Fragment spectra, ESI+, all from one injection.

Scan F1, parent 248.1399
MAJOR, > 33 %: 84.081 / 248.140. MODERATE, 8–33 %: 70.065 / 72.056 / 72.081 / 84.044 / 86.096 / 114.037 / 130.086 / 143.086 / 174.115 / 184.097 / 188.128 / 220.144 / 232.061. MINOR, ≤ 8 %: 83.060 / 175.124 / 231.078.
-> Best ion formula, uncertain: C13H18N3O2+. The call may need more than this one scan. Retention time: 29 s.
Ranked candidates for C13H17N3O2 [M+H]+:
- 2-(1H-benzimidazol-2-ylamino)-3-methylpentanoic acid, CCC(C)C(Nc1nc2ccccc2[nH]1)C(=O)O 0.12
- 2-(1H-benzimidazol-2-ylamino)-4-methylpentanoic acid, CC(C)CC(Nc1nc2ccccc2[nH]1)C(=O)O 0.04
- none of these 0.84
Fragment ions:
- m/z 248.140 precursor
- m/z 220.144 C12H18N3O+
- m/z 175.124 C11H15N2+
- m/z 174.115 C11H14N2+•
- m/z 143.086 C11H11+
- m/z 130.086 C6H12NO2+
- m/z 86.096 C5H12N+
- m/z 84.081 C5H10N+
- m/z 84.044 C4H6NO+
- m/z 83.060 C4H7N2+
- m/z 72.081 C4H10N+
- m/z 70.065 C4H8N+

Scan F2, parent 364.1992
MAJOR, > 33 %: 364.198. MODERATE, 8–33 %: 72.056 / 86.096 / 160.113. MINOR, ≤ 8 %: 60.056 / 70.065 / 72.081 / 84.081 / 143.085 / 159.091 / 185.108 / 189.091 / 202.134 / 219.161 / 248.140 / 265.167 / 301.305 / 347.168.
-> Small ions: 143.085 C11H11+, 86.096 C5H12N+, 84.081 C5H10N+, 72.081 C4H10N+, 72.056 C2H6N3+, 70.065 C4H8N+. Retention time: 127 s.

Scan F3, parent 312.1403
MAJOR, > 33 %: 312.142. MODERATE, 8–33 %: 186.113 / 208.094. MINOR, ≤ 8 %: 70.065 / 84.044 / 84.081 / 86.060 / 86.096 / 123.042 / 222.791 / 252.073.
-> Small ions: 86.096 C5H12N+, 86.060 C4H8NO+, 84.081 C5H10N+, 84.044 C4H6NO+, 70.065 C4H8N+. Retention time: 133 s.

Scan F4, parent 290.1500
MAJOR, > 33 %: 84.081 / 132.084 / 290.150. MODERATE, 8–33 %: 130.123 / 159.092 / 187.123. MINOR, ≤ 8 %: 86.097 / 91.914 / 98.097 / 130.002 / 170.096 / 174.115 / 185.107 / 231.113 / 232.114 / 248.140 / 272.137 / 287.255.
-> Best ion formula, uncertain: C15H20N3O3+. This ion alone may not settle the call. Retention time: 134 s.

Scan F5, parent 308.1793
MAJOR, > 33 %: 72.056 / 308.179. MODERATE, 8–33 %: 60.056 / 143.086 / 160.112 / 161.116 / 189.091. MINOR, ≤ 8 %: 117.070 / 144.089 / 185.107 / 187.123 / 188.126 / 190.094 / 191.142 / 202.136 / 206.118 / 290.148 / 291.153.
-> Mass differences fit NH3 to 291.153. Small ions: 160.112 C11H14N+, 143.086 C11H11+, 117.070 C9H9+, 72.056 C2H6N3+. Tentative formulas, best first: C16H26N3OS+ 0.28. Retention time: 135 s.

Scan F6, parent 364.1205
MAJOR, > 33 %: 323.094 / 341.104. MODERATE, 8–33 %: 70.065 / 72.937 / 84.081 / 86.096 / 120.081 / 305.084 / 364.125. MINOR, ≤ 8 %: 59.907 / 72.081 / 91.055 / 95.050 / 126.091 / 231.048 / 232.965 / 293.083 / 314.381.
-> Small ions: 126.091 C7H12NO+, 120.081 C8H10N+, 95.050 C6H7O+, 91.055 C7H7+, 86.096 C5H12N+, 84.081 C5H10N+, 72.081 C4H10N+, 70.065 C4H8N+. Retention time: 144 s.

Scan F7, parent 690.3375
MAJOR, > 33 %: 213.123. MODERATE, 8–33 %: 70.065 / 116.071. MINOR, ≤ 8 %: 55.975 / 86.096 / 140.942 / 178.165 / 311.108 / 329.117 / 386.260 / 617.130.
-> C30H52N5O11S+; most likely C30H51N5O11S as [M+H]+. No structure assigned. Retention time: 154 s.
Ranked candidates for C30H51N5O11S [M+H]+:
- CSCCC(NCC(=O)C(O)C(O)C(O)CO)C(=O)NC(C)C(=O)NC(CC(C)C)C(=O)N1CCCC1C(=O)N1CCCC1C(=O)O (in silico) 0.20
- none of these 0.80
Fragment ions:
- m/z 213.123 C10H17N2O3+
- m/z 116.071 C5H10NO2+
- m/z 70.065 C4H8N+

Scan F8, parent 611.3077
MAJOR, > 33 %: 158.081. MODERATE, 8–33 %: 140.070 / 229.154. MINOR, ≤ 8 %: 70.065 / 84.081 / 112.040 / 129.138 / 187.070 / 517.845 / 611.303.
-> Small ions: 158.081 C7H12NO3+, 140.070 C7H10NO2+, 129.138 C7H17N2+, 70.065 C4H8N+. Retention time: 163 s.

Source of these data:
Species: Mus musculus
Instrument: Q Exactive
Study design: Male C57BL/6N mice were immunized with heat-killed Mycobacterium vaccae or vehicle, then kept under normal light:dark cycles or chronic disruption of rhythms, with some exposed to social defeat. Fecal metabolomes were profiled by LC-MS/MS on days -1, 48 and 62 to test effects of immunization and rhythm disruption.
Preparation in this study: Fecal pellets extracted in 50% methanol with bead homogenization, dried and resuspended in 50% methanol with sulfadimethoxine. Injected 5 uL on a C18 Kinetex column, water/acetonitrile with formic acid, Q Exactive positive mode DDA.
Sample metadata: material: feces; latitude and longitude as deposited: 40.10 N, 107.25 W; time: day -1; treatment: vehicle (borate-buffered saline); setting: normal light:dark cycle; social defeat: SD; method: C18 reverse phase, positive mode, Q Exactive; strain: C57BL/6N
Title: ONR Primary - Stool
